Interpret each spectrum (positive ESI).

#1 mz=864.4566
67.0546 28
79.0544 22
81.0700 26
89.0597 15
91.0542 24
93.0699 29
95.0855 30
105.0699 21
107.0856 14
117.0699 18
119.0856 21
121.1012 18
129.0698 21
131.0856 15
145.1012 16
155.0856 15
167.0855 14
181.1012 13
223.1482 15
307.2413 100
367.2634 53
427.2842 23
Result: By mass alone: 155.0856 C12H11+, 145.1012 C11H13+, 131.0856 C10H11+, 129.0698 C10H9+, 121.1012 C9H13+, 119.0856 C9H11+, 117.0699 C9H9+, 107.0856 C8H11+, 105.0699 C8H9+, 95.0855 C7H11+, 93.0699 C7H9+, 91.0542 C7H7+, 89.0597 C4H9O2+, 81.0700 C6H9+, 79.0544 C6H7+, 67.0546 C5H7+. No confident formula. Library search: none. Eluted at 6.9 min.

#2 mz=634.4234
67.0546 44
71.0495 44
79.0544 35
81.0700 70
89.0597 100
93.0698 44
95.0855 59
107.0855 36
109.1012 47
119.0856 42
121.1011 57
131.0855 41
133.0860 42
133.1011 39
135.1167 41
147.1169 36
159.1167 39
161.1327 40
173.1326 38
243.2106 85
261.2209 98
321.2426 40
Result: By mass alone: 173.1326 C13H17+, 161.1327 C12H17+, 159.1167 C12H15+, 147.1169 C11H15+, 135.1167 C10H15+, 131.0855 C10H11+, 121.1011 C9H13+, 119.0856 C9H11+, 109.1012 C8H13+, 107.0855 C8H11+, 95.0855 C7H11+, 93.0698 C7H9+, 89.0597 C4H9O2+, 81.0700 C6H9+, 79.0544 C6H7+, 71.0495 C4H7O+, 67.0546 C5H7+. No confident formula. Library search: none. Eluted at 7.4 min.

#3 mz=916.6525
67.0546 10 C5H7+
69.0702 7 C5H9+
71.0859 9 C5H11+
79.0545 13 C6H7+
81.0701 16 C6H9+
85.1014 7 C6H13+
87.0441 26 C4H7O2+
89.0598 77 C4H9O2+
91.0540 13 C7H7+
93.0697 12 C7H9+
95.0856 12 C7H11+
105.0699 11 C8H9+
109.1012 8 C8H13+
117.0700 10 C9H9+
119.0858 11 C9H11+
121.1013 9 C9H13+
129.0697 7 C10H9+
131.0855 10 C10H11+
133.0860 37
177.1120 11 C8H17O4+
309.2782 100 C20H37O2+
310.2819 8
Result: Likely CCCCCCCCC=CCCCCCCCC(=O)OCCOCCOCCOCCOCCOCCOCCOCCOCCOCCOCCOCCOCCOCCO or a close isomer (C46H90O16, [M+NH4]+). Eluted at 8.0 min.
Possible structures for C46H90O16 [M+NH4]+ (probability): CCCCCCCCC=CCCCCCCCC(=O)OCCOCCOCCOCCOCCOCCOCCOCCOCCOCCOCCOCCOCCOCCO, p=72%; something else, p=28%

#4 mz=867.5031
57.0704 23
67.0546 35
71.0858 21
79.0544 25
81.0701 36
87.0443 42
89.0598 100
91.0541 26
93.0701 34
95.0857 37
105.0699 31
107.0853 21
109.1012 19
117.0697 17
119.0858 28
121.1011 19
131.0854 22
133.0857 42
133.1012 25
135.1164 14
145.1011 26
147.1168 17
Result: By mass alone: 147.1168 C11H15+, 145.1011 C11H13+, 135.1164 C10H15+, 131.0854 C10H11+, 121.1011 C9H13+, 119.0858 C9H11+, 117.0697 C9H9+, 109.1012 C8H13+, 107.0853 C8H11+, 105.0699 C8H9+, 95.0857 C7H11+, 93.0701 C7H9+, 91.0541 C7H7+, 89.0598 C4H9O2+, 87.0443 C4H7O2+, 81.0701 C6H9+, 79.0544 C6H7+, 71.0858 C5H11+, 67.0546 C5H7+, 57.0704 C4H9+. No confident formula. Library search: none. Eluted at 8.1 min.

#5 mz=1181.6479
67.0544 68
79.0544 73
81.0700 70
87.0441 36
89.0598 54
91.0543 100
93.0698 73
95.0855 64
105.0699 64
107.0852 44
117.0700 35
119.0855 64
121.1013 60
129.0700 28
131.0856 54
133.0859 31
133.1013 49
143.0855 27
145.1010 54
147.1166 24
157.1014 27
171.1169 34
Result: By mass alone: 171.1169 C13H15+, 157.1014 C12H13+, 147.1166 C11H15+, 145.1010 C11H13+, 143.0855 C11H11+, 131.0856 C10H11+, 129.0700 C10H9+, 121.1013 C9H13+, 119.0855 C9H11+, 117.0700 C9H9+, 107.0852 C8H11+, 105.0699 C8H9+, 95.0855 C7H11+, 93.0698 C7H9+, 91.0543 C7H7+, 89.0598 C4H9O2+, 87.0441 C4H7O2+, 81.0700 C6H9+, 79.0544 C6H7+, 67.0544 C5H7+. No confident formula. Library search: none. Eluted at 8.3 min.

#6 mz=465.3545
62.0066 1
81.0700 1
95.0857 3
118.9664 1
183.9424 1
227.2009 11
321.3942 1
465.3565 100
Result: By mass alone: 95.0857 C7H11+, 81.0700 C6H9+. No confident formula. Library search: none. Eluted at 8.8 min.

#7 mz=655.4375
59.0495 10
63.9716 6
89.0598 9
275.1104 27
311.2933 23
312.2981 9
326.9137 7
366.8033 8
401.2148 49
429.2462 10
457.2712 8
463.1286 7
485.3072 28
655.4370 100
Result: By mass alone: 89.0598 C4H9O2+, 59.0495 C3H7O+. No confident formula. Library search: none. Eluted at 9.0 min.

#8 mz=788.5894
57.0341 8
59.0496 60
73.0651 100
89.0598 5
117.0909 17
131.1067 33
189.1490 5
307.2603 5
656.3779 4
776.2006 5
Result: By mass alone: 131.1067 C7H15O2+, 73.0651 C4H9O+, 59.0496 C3H7O+, 57.0341 C3H5O+. No confident formula. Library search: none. Eluted at 9.4 min.

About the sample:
Species: Homo sapiens
Mass spectrometer: Q Exactive
Study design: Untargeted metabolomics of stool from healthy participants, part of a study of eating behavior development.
Extract: ethanol-water (9:1)
Method: C18 RP-UHPLC, Q Exactive, positive mode
Clinical group: healthy
Material: stool
Data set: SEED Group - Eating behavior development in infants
